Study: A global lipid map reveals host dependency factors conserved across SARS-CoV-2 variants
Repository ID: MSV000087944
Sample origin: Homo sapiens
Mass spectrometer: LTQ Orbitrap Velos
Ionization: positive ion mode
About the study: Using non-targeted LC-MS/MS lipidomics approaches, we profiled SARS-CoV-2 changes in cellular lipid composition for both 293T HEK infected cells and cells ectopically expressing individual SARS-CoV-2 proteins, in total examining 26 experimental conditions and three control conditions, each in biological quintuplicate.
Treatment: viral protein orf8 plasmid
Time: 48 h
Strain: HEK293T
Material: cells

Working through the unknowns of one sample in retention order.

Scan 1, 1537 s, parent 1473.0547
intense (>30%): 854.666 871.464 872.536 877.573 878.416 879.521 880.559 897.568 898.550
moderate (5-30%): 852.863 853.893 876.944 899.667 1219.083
Tentative composition C81H152NO17P2+. This scan alone may not settle the call. Much of the strong signal is not assigned to this ion.

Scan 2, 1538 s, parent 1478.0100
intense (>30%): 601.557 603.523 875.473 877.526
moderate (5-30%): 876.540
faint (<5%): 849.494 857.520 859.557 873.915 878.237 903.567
Tentative composition C81H148NaO17P2+. This scan alone may not settle the call. Much of the strong signal is not assigned to this ion.

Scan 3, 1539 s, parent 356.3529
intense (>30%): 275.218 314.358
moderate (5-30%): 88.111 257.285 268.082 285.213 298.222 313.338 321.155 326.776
Ion formula C22H46NO2+; adduct and structure open. Much of the strong signal is not assigned to this ion.

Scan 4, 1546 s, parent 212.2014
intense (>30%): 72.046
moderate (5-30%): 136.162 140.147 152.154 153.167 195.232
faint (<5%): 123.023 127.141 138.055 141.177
Ion formula C13H26NO+; adduct and structure open. This scan alone may not settle the call.

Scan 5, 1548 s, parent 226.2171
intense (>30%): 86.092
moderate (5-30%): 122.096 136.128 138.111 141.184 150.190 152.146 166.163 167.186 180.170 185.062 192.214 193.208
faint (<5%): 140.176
Tentative composition C14H28NO+. This scan alone may not settle the call. Much of the strong signal is not assigned to this ion.

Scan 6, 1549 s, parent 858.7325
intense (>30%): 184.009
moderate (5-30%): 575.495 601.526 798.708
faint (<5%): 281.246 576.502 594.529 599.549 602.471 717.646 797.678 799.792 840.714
Tentative composition C50H101NO7P+. This scan alone may not settle the call. Much of the strong signal is not assigned to this ion.

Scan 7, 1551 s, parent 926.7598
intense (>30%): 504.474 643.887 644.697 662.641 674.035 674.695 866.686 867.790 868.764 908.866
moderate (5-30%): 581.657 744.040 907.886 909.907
Tentative composition C54H105NO8P+. This ion alone may not settle the call.

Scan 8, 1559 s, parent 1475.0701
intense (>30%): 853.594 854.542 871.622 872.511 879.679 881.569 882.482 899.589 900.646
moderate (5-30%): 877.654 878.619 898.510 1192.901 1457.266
Tentative composition C81H154NO17P2+. Much of the strong signal is not assigned to this ion.

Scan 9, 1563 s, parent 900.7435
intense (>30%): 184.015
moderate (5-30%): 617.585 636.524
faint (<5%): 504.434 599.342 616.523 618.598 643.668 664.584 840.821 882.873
Tentative composition C52H103NO8P+. This scan alone may not settle the call.

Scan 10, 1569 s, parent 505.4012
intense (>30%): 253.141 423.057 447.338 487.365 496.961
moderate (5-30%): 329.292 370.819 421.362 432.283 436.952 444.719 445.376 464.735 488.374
Tentative composition C30H53N2O4+.

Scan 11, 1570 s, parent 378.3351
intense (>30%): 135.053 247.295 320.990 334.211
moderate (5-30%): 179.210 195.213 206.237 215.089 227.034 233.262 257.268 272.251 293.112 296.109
Tentative composition C22H45NNaO2+. This ion alone may not settle the call. Much of the strong signal is not assigned to this ion.

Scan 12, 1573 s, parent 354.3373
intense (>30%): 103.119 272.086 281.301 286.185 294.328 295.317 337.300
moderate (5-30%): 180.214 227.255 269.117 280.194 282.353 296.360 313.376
Tentative composition C22H44NO2+. Much of the strong signal is not assigned to this ion.

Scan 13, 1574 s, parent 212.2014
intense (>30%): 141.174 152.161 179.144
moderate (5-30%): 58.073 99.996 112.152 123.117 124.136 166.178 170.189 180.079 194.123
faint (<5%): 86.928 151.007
Tentative composition C13H26NO+. Much of the strong signal is not assigned to this ion.

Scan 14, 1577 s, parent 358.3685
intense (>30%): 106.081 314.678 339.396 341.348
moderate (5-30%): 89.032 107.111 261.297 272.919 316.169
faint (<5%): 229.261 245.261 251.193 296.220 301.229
Tentative composition C22H48NO2+. Much of the strong signal is not assigned to this ion.

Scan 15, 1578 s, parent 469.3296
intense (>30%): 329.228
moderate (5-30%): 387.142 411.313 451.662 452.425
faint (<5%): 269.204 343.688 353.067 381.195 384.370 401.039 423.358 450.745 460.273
Tentative composition C28H46NaO4+. This scan alone may not settle the call.
